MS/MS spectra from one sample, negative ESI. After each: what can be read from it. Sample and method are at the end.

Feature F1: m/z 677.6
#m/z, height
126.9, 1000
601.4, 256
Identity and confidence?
Reads as inorganic or metal-containing ion. This scan alone may not settle the call. Confidence 0.78. RT 648 s.

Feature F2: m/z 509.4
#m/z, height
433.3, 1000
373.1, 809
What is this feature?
Ion formula probably C33H49O4-. This scan alone may not settle the call. RT 628 s.

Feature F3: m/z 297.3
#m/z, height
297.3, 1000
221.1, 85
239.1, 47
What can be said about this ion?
Ion formula probably C19H37O2-. This scan alone may not settle the call. RT 629 s.

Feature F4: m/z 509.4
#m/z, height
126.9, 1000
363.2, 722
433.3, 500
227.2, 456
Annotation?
Ion formula probably C33H49O4-. This scan alone may not settle the call. RT 644 s.

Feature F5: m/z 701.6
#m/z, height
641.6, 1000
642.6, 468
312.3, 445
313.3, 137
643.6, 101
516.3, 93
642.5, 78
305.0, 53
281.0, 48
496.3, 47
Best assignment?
Ion formula probably C41H81O8-. Another ion of the same compound would help confirm this. RT 635 s.

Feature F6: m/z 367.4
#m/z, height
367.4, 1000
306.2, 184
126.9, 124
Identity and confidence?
Ion formula probably C24H47O2-. This scan alone may not settle the call. RT 624 s.

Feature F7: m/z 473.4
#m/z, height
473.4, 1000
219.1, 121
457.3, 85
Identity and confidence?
Ion formula probably C27H53O6-. This scan alone may not settle the call. RT 626 s.

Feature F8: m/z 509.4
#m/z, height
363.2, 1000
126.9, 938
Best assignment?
Ion formula probably C27H54ClO6-. Another ion of the same compound would help confirm this. RT 624 s.

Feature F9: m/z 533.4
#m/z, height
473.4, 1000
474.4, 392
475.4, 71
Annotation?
Ion formula probably C29H57O8-. Another ion of the same compound would help confirm this. Confidence 0.85. RT 644 s.

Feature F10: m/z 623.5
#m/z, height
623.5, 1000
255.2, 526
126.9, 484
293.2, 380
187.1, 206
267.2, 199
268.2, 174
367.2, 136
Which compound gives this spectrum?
Ion formula probably C36H63O8-. This scan alone may not settle the call. RT 642 s.

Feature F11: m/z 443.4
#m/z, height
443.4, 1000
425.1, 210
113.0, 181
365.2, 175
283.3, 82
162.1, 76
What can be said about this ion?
Ion formula C29H47O3-; adduct and structure open. This scan alone may not settle the call. RT 625 s.

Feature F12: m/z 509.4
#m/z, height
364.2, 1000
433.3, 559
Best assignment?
Ion formula probably C33H49O4-. This scan alone may not settle the call. RT 640 s.

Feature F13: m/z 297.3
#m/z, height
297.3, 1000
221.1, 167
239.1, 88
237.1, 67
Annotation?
Ion formula probably C19H37O2-. This scan alone may not settle the call. RT 631 s.

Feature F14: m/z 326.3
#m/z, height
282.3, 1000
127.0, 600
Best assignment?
Ion formula C19H36NO3-; adduct and structure open. This scan alone may not settle the call. RT 644 s.

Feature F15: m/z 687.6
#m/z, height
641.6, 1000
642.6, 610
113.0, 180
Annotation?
Ion formula probably C40H79O8-. This scan alone may not settle the call. Confidence 0.81. RT 616 s.

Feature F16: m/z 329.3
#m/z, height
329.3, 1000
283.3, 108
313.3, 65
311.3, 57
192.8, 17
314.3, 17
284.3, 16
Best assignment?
Ion formula probably C19H38NO3-. What was isolated is the M+1 isotope of that ion. RT 635 s.

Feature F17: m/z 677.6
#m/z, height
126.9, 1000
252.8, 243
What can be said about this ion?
Reads as inorganic or metal-containing ion. This scan alone may not settle the call. Confidence 0.78. RT 646 s.

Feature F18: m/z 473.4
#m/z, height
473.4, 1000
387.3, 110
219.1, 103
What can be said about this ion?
Ion formula C27H53O6-; adduct and structure open. This scan alone may not settle the call. RT 637 s.

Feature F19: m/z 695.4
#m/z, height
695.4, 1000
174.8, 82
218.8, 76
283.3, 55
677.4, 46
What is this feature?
Ion formula probably C40H59N2O8-. This scan alone may not settle the call. RT 644 s.

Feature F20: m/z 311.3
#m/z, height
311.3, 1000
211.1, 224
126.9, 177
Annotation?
Ion formula C20H39O2-; adduct and structure open. This scan alone may not settle the call. RT 616 s.

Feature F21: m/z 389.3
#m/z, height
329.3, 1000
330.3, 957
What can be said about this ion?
Ion formula C25H41O3-; adduct and structure open. This scan alone may not settle the call. RT 608 s.

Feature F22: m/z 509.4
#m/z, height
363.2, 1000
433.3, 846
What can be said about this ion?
Ion formula probably C33H49O4-. This scan alone may not settle the call. RT 630 s.

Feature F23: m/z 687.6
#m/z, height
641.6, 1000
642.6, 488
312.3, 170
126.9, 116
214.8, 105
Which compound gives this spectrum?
Ion formula probably C40H79O8-. This scan alone may not settle the call. Confidence 0.78. RT 636 s.

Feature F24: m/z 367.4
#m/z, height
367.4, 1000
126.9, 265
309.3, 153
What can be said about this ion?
Ion formula probably C24H47O2-. This scan alone may not settle the call. RT 618 s.

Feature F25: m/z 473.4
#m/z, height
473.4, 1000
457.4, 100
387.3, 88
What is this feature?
Ion formula probably C27H53O6-. This scan alone may not settle the call. RT 618 s.

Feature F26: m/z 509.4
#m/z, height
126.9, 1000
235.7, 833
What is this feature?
Ion formula probably C33H49O4-. This scan alone may not settle the call. RT 650 s.

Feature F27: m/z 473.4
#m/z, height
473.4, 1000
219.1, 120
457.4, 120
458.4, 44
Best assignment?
Ion formula C27H53O6-; adduct and structure open. This scan alone may not settle the call. Confidence 0.92. RT 644 s.

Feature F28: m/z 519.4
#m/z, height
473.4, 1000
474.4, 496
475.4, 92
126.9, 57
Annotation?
Ion formula probably C28H55O8-. This scan alone may not settle the call. Confidence 0.84. RT 637 s.

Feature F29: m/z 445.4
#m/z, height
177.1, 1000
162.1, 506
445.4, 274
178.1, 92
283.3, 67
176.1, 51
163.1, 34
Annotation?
[M-H]- of C29H50O3; a weak lead is Tocopherylquinone, CC1=C(C)C(=O)C(CCC(C)(O)CCCC(C)CCCC(C)CCCC(C)C)=C(C)C1=O or something close to it. Class: Prenol lipids. This scan alone may not settle the call. Confidence 0.51. RT 609 s.
Candidates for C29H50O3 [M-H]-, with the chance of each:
Tocopherylquinone, CC1=C(C)C(=O)C(CCC(C)(O)CCCC(C)CCCC(C)CCCC(C)C)=C(C)C1=O, p=51%
CCCCCCCCCCCCCCCCC(C)(O)CCC1=C(C)C(=O)C(C)=C(C)C1=O, p=11%
CC1=C(C)C2(O)OC(C)(CCCC(C)CCCC(C)CCCC(C)C)CCC2=C(C)C1=O, p=4%
Cc1c(C)c2c(c(C)c1O)CCC(C)(CCCC(C)CCCC(C)CCCC(C)(C)O)O2, p=4%
something else, p=30%

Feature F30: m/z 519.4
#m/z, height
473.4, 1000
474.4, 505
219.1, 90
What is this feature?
Ion formula C28H55O8-; adduct and structure open. This scan alone may not settle the call. Confidence 0.96. RT 633 s.

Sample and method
Source: Asparagopsis taxiformis
Mass spectrometer: Bruker timsTOF
Material: gametophyte thalli
Sampling year: 2022
Time: Winter
This injection: sample source: sample; month: 12; chromatography: Reversed phase; Phenomenex Kinetex C18 (50 x 2.1mm,1.7um)
Title: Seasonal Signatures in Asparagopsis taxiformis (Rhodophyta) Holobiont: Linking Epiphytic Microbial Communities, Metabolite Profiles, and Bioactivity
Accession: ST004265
